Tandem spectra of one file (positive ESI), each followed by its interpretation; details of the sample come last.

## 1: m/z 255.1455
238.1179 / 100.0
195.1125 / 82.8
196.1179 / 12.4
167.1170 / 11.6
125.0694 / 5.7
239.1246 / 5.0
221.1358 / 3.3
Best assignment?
Tentative composition C11H19N4O3+. A better scan would help confirm this. tR 115 s.
Peak assignments: 195.1125 = C10H15N2O2+ (loss of CH4N2O); 238.1179 = C11H16N3O3+ (loss of NH3)

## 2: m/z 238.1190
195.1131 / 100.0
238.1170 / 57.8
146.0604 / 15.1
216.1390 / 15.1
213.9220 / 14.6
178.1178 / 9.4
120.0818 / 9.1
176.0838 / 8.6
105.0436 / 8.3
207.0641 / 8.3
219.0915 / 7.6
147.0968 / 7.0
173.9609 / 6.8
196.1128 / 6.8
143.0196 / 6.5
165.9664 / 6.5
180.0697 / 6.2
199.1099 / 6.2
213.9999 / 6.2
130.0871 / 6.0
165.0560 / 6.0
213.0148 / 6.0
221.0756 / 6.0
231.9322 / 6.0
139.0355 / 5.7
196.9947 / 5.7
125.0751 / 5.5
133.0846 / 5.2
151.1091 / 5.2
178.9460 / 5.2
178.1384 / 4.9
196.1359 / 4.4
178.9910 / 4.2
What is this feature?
Precursor loses HNCO to 195.1131. Low-mass fragments fit 130.0871 C6H12NO2+. tR 115 s.

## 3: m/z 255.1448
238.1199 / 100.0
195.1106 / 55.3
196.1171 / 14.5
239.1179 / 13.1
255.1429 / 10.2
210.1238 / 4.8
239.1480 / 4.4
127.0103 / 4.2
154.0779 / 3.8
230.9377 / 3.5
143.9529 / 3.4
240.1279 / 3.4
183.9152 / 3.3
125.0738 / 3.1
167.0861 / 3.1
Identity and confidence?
Tentative composition C11H19N4O3+. A better scan would help confirm this. tR 115 s.
Peak assignments: 210.1238 = C10H16N3O2+ (loss of CH3NO); 238.1199 = C11H16N3O3+ (loss of NH3); 255.1429 = C11H19N4O3+ (precursor)

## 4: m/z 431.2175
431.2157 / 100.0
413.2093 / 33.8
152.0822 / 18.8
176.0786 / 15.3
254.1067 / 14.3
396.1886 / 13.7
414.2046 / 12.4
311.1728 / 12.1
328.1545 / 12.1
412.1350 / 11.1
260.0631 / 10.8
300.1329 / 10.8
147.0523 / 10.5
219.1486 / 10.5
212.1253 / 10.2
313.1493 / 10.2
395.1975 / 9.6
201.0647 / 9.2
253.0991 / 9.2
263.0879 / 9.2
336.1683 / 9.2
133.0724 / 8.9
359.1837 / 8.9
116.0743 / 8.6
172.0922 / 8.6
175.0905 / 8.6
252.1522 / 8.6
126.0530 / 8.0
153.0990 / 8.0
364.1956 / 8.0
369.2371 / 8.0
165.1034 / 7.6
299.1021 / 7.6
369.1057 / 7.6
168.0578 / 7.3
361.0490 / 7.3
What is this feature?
Tentative composition C23H31N2O6+. tR 118 s.

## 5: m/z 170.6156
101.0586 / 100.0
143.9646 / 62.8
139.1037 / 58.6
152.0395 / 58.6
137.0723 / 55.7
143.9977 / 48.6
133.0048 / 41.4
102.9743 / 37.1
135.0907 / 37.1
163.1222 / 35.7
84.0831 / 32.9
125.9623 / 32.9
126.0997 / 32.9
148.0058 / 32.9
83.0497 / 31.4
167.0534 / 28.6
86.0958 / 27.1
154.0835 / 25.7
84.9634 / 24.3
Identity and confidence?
No confident match or formula. tR 119 s.

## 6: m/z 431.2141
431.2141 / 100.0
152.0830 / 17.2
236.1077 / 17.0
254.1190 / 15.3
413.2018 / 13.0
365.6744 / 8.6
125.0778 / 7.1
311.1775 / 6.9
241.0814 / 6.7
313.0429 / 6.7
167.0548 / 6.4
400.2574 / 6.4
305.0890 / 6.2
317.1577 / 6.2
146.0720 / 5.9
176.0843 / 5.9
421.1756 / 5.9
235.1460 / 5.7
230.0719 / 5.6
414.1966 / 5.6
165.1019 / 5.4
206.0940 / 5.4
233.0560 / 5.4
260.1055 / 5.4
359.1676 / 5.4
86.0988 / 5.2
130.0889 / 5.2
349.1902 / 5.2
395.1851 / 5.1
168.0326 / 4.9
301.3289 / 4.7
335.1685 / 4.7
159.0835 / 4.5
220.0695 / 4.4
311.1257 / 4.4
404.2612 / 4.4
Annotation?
Tentative formulas, best first: C18H31N4O8+, score 0.20. tR 119 s.

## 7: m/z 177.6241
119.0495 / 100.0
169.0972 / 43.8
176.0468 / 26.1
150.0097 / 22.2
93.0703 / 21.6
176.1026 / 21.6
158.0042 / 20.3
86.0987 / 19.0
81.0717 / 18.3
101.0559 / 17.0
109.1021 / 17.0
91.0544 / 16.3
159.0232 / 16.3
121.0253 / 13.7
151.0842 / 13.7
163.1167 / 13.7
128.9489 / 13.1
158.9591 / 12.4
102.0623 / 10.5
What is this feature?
Unknown. tR 119 s.

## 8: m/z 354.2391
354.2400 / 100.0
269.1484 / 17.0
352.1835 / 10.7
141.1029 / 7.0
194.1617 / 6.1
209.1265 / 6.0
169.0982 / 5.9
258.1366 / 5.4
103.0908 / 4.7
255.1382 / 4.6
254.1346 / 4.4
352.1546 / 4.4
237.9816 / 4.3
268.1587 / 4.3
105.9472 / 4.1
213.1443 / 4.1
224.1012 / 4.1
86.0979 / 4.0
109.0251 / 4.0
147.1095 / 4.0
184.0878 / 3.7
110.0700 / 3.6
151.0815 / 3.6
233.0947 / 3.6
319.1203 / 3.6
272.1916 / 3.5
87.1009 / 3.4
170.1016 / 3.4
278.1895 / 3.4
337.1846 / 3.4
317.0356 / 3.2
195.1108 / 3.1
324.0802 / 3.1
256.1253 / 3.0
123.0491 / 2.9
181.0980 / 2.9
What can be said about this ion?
Tentative composition C18H32N3O4+. The call may need more than this one scan. tR 122 s.

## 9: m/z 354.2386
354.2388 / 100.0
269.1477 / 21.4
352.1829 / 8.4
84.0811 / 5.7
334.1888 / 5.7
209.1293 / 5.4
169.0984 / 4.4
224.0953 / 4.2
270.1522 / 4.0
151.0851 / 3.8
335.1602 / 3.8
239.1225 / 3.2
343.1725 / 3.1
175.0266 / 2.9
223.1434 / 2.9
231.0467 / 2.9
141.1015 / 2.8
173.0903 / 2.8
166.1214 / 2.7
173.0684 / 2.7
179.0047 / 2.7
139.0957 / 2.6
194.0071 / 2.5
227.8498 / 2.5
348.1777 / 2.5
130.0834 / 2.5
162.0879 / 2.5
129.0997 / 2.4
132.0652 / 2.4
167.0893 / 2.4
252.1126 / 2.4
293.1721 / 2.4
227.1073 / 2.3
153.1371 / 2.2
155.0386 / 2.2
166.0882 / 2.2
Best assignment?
Low-mass fragments fit 132.0652 C5H10NO3+, 84.0811 C5H10N+. Often a marker: 84.0811 (lysine or pipecolate immonium); isomers are possible. tR 123 s.

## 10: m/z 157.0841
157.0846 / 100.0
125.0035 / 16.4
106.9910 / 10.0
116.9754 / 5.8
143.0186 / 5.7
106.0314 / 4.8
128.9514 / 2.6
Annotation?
Tentative composition C6H14NaO3+. tR 123 s.

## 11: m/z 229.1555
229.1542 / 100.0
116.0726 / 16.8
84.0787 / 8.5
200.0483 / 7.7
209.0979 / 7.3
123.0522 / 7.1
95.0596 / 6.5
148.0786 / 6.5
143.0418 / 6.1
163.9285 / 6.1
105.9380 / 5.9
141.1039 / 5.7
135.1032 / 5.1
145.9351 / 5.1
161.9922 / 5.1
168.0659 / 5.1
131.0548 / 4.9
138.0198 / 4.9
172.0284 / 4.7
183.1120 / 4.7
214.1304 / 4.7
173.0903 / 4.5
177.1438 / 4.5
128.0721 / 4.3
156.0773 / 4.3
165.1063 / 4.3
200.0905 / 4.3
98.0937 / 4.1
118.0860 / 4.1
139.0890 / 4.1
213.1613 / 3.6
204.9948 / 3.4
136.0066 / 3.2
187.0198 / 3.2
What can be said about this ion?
The ion is C11H21N2O3+. A better scan would help confirm this. tR 124 s.

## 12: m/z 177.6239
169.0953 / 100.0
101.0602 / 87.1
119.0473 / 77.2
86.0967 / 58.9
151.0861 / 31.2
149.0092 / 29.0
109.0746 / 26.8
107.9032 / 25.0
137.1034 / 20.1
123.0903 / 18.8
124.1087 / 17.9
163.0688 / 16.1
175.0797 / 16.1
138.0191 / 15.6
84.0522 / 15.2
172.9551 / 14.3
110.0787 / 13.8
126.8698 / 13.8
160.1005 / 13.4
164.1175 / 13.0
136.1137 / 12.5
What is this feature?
Unassigned. tR 124 s.

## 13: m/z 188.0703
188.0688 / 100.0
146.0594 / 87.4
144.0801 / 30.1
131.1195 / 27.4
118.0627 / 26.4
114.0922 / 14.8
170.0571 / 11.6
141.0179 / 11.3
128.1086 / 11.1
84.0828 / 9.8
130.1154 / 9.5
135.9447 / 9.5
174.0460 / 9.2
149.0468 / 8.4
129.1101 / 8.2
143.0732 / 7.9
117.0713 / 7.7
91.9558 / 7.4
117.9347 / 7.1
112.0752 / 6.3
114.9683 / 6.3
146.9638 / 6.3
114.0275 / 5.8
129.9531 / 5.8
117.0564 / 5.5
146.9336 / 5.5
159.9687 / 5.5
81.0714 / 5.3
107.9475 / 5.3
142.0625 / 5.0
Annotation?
Precursor loses C2H2O to 146.0594, CO2 to 144.0801. Low-mass fragments fit 114.0922 C6H12NO+. tR 125 s.

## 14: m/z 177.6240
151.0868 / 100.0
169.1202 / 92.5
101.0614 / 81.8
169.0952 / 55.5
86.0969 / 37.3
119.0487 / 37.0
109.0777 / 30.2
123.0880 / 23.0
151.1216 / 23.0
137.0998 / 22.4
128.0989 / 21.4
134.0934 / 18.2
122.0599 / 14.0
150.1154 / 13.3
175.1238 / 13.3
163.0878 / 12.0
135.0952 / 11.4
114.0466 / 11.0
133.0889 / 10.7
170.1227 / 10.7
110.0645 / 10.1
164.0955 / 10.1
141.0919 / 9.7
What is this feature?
No confident match or formula. tR 125 s.

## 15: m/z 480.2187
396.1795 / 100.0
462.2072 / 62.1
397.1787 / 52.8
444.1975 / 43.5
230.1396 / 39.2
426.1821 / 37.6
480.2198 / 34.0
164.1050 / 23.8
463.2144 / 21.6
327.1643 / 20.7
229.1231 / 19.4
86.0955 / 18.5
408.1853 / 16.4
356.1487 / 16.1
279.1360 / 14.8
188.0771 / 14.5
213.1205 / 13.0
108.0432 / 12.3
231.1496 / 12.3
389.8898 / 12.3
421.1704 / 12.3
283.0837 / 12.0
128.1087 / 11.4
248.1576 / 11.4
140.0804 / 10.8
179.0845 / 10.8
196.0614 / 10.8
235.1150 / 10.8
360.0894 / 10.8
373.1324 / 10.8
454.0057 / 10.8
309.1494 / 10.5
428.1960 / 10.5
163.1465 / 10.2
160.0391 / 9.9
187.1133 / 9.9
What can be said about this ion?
Tentative composition C19H34N3O11+. A better scan would help confirm this. tR 126 s.

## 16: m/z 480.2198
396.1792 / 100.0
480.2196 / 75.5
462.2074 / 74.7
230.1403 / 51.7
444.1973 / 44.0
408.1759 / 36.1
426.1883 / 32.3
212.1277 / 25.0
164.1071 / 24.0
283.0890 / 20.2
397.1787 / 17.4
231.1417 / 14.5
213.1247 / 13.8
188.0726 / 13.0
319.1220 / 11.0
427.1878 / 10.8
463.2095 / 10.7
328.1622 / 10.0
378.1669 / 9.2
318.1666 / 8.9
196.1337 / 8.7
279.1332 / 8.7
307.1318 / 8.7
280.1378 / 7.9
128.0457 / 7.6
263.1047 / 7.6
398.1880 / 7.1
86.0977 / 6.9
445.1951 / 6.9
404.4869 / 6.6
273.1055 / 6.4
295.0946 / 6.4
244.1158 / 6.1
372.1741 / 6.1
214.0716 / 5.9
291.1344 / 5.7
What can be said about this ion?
Likely formula C19H33N3O11 ([M+H]+, ion C19H34N3O11+). tR 127 s.
Candidates for C19H33N3O11 [M+H]+, with the chance of each: CC(C)CC(NCC(=O)C(O)C(O)C(O)CO)C(=O)NC(CC(=O)O)C(=O)NC(C)C(=O)O (in silico), p=0.12; other, p=0.88
Peak assignments: 128.0457 = C4H6N3O2+; 164.1071 = C10H14NO+; 196.1337 = C11H18NO2+; 212.1277 = C11H18NO3+; 213.1247 = C10H17N2O3+; 214.0716 = C9H12NO5+; 318.1666 = C13H24N3O6+ (loss of C6H10O5); 328.1622 = C12H26NO9+ (loss of C7H8N2O2); 378.1669 = C18H24N3O6+ (loss of CH10O5); 408.1759 = C19H26N3O7+ (loss of H8O4); 426.1883 = C19H28N3O8+ (loss of 3 H2O); 444.1973 = C19H30N3O9+ (loss of 2 H2O); 462.2074 = C19H32N3O10+ (loss of H2O); 480.2196 = C19H34N3O11+ (precursor)

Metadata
Organism or sample type: Homo sapiens
Instrument: maXis
Study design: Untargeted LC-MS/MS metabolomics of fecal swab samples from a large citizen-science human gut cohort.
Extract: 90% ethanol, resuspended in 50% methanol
Material: feces
Study: AmericanGut3K dataset
MassIVE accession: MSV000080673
